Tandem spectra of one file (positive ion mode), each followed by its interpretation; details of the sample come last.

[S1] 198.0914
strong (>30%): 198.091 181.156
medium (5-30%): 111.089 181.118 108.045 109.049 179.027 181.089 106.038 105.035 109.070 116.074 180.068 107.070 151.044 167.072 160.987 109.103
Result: Fragments with one fitting formula: 107.070 C4H11O3+. Formula: undetermined. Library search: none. Eluted at 274 s.

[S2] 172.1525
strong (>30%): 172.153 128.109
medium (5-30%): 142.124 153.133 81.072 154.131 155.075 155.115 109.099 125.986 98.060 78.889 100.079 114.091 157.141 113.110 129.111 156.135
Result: Formula: undetermined. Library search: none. Eluted at 285 s.

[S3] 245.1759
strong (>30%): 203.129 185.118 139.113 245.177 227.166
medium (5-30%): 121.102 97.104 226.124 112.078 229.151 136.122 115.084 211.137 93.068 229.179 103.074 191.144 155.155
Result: Ion C13H25O4+, likely [M+H]+ of C13H24O4; structure open. Eluted at 302 s.

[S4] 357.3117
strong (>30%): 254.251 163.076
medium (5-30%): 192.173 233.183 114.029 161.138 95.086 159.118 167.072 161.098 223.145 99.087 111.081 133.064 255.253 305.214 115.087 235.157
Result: Fragments with one fitting formula: 115.087 C5H11N2O+. Ranked ion formulas (unconfirmed): C20H41N2O3+ (score 0.14, explains 49%). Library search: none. Eluted at 304 s.

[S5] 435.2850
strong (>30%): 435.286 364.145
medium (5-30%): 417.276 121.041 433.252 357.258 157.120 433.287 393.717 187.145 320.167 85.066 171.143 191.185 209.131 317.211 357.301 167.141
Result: Mass differences fit H2O to 417.276. Formula: undetermined. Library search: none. Eluted at 314 s.

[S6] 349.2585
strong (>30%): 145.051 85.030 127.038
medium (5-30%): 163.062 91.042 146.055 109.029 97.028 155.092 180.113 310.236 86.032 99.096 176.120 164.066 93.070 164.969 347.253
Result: Fragments with one fitting formula: 85.030 C4H5O2+. Formula: undetermined. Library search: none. Eluted at 316 s.

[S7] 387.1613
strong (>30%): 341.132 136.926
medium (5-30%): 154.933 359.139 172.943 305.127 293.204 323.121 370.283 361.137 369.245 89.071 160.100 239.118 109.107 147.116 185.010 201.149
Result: Fragments with one fitting formula: 89.071 C3H9N2O+. Formula: undetermined. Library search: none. Eluted at 321 s.

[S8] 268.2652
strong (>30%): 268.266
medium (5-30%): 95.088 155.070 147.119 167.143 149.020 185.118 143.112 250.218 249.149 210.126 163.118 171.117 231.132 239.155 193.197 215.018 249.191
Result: Tentative composition C17H34NO+. Eluted at 322 s.

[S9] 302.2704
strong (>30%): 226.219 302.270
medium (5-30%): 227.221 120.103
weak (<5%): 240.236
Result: Fragments with one fitting formula: 120.103 C5H14NO2+. Ranked ion formulas (unconfirmed): C17H36NO3+ (score 0.44, explains 41%). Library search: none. Eluted at 336 s.

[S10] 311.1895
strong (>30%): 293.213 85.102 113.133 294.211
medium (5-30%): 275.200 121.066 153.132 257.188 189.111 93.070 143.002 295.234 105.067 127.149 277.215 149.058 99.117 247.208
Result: Tentative composition C17H27O5+. This spectrum alone may not be enough to confirm it. Much of the strong signal is not assigned to this ion. Eluted at 339 s.

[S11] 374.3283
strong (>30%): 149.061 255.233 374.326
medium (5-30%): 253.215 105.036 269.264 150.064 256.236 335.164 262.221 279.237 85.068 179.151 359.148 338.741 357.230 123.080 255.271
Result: Tentative composition C21H44NO4+. Eluted at 341 s.

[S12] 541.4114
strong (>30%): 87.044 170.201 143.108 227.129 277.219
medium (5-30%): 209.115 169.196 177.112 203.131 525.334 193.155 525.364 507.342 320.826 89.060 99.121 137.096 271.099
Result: Fragments with one fitting formula: 169.196 C12H25+, 89.060 C4H9O2+, 87.044 C4H7O2+. Often a marker: 89.060 (polyethylene glycol unit); isomers are possible. Formula: undetermined. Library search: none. Eluted at 341 s.

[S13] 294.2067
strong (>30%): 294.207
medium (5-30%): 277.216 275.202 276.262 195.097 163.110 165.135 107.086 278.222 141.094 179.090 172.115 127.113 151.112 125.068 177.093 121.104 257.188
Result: The ion is C15H29NNaO3+. Another ion of the same compound would help confirm this. Eluted at 346 s.

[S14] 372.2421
strong (>30%): 275.259 [C16H35O3+ (H3NO3S lost)] 107.072 [C4H11O3+] 149.061 [C9H9O2+] 187.029 [C4H11O6S+ (C12H27N lost)] 355.213
medium (5-30%): 276.263 268.265 187.055 329.194 357.206 269.265 292.283 277.216 102.051 151.149 [C11H19+] 270.268 89.061 [C4H9O2+] 117.104
Result: [M+NH4]+ of C16H34O6S; a weak lead is 2-(2-dodecoxyethoxy)ethyl hydrogen sulfate, CCCCCCCCCCCCOCCOCCOS(=O)(=O)O or something close to it. Likely class: Organic sulfuric acids and derivatives. (p = 0.59). Eluted at 348 s.
Candidates for C16H34O6S [M+NH4]+, with the chance of each: 2-(2-dodecoxyethoxy)ethyl hydrogen sulfate, CCCCCCCCCCCCOCCOCCOS(=O)(=O)O: 59% | none of these: 41%

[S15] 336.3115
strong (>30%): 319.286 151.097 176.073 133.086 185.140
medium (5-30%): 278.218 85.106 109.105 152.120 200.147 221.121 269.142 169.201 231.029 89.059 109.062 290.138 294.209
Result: Tentative composition C18H42NO4+. Another ion of the same compound would help confirm this. Much of the strong signal is not assigned to this ion. Eluted at 350 s.

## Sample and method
Organism or sample type: Homo sapiens
MS platform: maXis
Preparation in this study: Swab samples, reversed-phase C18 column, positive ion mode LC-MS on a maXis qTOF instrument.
Method: C18 column, positive mode, maXis
Material: skin swab, hand
Study: Surferbiome Morocco
